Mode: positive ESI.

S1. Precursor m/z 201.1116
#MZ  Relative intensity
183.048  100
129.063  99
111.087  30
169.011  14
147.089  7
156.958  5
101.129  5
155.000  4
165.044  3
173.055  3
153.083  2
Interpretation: Best ion formula, uncertain: C10H17O4+. This scan alone may not settle the call. Some main peaks are unassigned, so the spectrum may be mixed. Retention time: 81 s.

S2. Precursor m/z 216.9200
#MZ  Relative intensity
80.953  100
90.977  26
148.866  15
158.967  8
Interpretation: Reads as inorganic or metal-containing ion. Retention time: 112 s.

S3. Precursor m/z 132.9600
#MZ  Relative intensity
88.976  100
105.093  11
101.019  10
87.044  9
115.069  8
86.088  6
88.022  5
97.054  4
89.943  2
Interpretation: Reads as inorganic or metal-containing ion. This scan alone may not settle the call. Retention time: 71 s.

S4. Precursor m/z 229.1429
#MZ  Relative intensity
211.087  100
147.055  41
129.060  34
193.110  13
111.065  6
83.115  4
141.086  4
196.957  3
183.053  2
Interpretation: Best ion formula, uncertain: C12H21O4+. This scan alone may not settle the call. Some main peaks are unassigned, so the spectrum may be mixed. Retention time: 88 s.

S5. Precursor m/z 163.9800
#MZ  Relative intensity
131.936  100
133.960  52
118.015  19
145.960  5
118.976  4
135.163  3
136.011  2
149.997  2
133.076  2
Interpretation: Reads as inorganic or metal-containing ion. This scan alone may not settle the call. Retention time: 63 s.

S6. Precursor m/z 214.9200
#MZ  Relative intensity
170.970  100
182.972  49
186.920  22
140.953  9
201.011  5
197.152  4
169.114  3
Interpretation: Reads as inorganic or metal-containing ion. Retention time: 97 s.

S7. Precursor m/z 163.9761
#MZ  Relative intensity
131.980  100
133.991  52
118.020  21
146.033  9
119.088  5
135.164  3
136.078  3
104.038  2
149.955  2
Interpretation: Reads as inorganic or metal-containing ion. This scan alone may not settle the call. Retention time: 81 s.

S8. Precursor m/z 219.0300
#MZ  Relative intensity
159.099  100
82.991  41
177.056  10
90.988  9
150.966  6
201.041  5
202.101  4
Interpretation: Reads as inorganic or metal-containing ion. This scan alone may not settle the call. Retention time: 110 s.

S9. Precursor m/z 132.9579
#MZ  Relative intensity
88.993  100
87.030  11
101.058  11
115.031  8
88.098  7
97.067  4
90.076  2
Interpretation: Reads as inorganic or metal-containing ion. This scan alone may not settle the call. Retention time: 62 s.

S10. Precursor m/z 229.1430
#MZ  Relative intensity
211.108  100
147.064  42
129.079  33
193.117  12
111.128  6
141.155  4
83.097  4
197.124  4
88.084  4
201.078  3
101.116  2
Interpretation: The ion is C12H21O4+. This scan alone may not settle the call. Some main peaks are unassigned, so the spectrum may be mixed. Retention time: 55 s.

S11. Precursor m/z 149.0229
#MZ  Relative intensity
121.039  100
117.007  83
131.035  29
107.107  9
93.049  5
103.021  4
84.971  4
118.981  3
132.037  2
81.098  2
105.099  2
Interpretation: Best ion formula, uncertain: C8H5O3+. This scan alone may not settle the call. Some main peaks are unassigned, so the spectrum may be mixed. Retention time: 89 s.

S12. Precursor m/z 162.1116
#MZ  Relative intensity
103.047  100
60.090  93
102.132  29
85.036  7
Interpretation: The ion is C7H16NO3+. This scan alone may not settle the call. Some main peaks are unassigned, so the spectrum may be mixed. Retention time: 114 s.

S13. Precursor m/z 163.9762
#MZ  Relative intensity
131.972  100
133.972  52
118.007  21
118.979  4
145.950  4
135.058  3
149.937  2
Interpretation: Reads as inorganic or metal-containing ion. This scan alone may not settle the call. Retention time: 50 s.

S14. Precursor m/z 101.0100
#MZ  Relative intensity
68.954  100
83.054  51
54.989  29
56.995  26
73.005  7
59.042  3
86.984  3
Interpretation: Reads as inorganic or metal-containing ion. This scan alone may not settle the call. Retention time: 91 s.

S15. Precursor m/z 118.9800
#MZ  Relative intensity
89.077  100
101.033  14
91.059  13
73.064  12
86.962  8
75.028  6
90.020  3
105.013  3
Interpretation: Reads as inorganic or metal-containing ion. This scan alone may not settle the call. Retention time: 43 s.

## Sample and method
Sample origin: Homo sapiens
Instrument: LTQ Orbitrap Velos (Thermo Scientific)
Preparation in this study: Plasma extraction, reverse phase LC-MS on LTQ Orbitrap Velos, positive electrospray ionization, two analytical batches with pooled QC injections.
Sample: material: maternal plasma
Title: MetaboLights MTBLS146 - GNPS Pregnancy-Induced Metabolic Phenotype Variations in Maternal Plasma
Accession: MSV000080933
